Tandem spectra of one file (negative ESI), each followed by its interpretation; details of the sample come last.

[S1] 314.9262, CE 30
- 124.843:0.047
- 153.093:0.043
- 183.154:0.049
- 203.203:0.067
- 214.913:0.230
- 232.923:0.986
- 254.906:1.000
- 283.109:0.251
Likely inorganic or metal-containing ion. RT = 48 s

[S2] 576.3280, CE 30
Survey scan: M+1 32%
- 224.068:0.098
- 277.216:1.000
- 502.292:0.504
Ion C28H51NO9P-, likely [M+CH3COO]- of C26H48NO7P; structure open. RT = 46 s.
Annotated peaks: 224.068 = C7H15NO5P-; 277.216 = C18H29O2-; 502.292 = C25H45NO7P- (loss of C3H6O2)

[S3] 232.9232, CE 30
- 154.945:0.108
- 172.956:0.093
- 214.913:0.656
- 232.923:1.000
Likely inorganic or metal-containing ion. RT = 47 s

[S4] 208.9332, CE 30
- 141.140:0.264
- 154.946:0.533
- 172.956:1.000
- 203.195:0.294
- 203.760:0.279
Ion C7H4Cl3O-, likely [M-H]- of C7H5Cl3O; structure open. This scan alone may not settle the call. RT = 45 s.
Annotated peaks: 172.956 = C7H3Cl2O- (loss of HCl)

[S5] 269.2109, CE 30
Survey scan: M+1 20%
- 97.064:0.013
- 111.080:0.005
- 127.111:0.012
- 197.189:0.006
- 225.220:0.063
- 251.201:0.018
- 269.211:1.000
Ion C16H29O3-, likely [M-H]- of C16H30O3; structure open. RT = 45 s.
Ranked candidates for C16H30O3 [M-H]-: 0.29 7-Keto palmitic acid, CCCCCCCCCC(=O)CCCCCC(=O)O; 0.07 16-oxohexadecanoic acid, O=CCCCCCCCCCCCCCCC(=O)O; 0.05 9-Oxohexadecanoic acid, CCCCCCCC(=O)CCCCCCCC(=O)O; 0.04 4-keto palmitic acid, CCCCCCCCCCCCC(=O)CCC(=O)O; 0.55 something else
Annotated peaks: 197.189 = C13H25O- (loss of C3H4O2); 225.220 = C15H29O- (loss of CO2); 251.201 = C16H27O2- (loss of H2O); 269.211 = precursor

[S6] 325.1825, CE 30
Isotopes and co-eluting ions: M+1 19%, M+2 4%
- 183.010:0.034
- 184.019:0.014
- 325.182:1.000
[M-H]- of C18H30O3S; a weak lead is 4-dodecan-4-ylbenzenesulfonic acid, CCCCCCCCC(CCC)c1ccc(S(=O)(=O)O)cc1 or something close to it. RT = 45 s.
Ranked candidates for C18H30O3S [M-H]-: 0.18 4-dodecan-2-ylbenzenesulfonic acid, CCCCCCCCCCC(C)c1ccc(S(=O)(=O)O)cc1; 0.12 4-dodecan-3-ylbenzenesulfonic acid, CCCCCCCCCC(CC)c1ccc(S(=O)(=O)O)cc1; 0.05 4-dodecan-4-ylbenzenesulfonic acid, CCCCCCCCC(CCC)c1ccc(S(=O)(=O)O)cc1; 0.03 4-dodecan-5-ylbenzenesulfonic acid, CCCCCCCC(CCCC)c1ccc(S(=O)(=O)O)cc1; 0.62 something else
Annotated peaks: 183.010 = C8H7O3S-; 184.019 = C8H8O3S-•; 325.182 = precursor

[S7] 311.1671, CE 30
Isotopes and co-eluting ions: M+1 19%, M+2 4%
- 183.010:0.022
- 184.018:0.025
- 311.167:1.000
Ion C17H27O3S-, likely [M-H]- of C17H28O3S; structure open. RT = 43 s.
Ranked candidates for C17H28O3S [M-H]-: 0.19 4-undecan-2-ylbenzenesulfonic acid, CCCCCCCCCC(C)c1ccc(S(=O)(=O)O)cc1; 0.81 something else
Annotated peaks: 183.010 = C8H7O3S-; 184.018 = C8H8O3S-•; 311.167 = precursor

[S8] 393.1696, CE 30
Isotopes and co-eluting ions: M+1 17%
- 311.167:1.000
Tentative composition C19H30NaO5S-. Another ion of the same compound would help confirm this. RT = 43 s.
Annotated peaks: 311.167 = C17H27O3S- (loss of C2H3NaO2)

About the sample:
Organism: Homo sapiens
Acquired on: Thermo Q Exactive Plus Orbitrap
Study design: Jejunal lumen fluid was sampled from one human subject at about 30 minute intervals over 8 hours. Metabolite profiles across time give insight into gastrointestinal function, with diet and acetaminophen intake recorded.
Material: jejunum lumen supernatant
Time: time point 3
Method: CSH, negative mode
Sample: factor: Time point 3
Dataset: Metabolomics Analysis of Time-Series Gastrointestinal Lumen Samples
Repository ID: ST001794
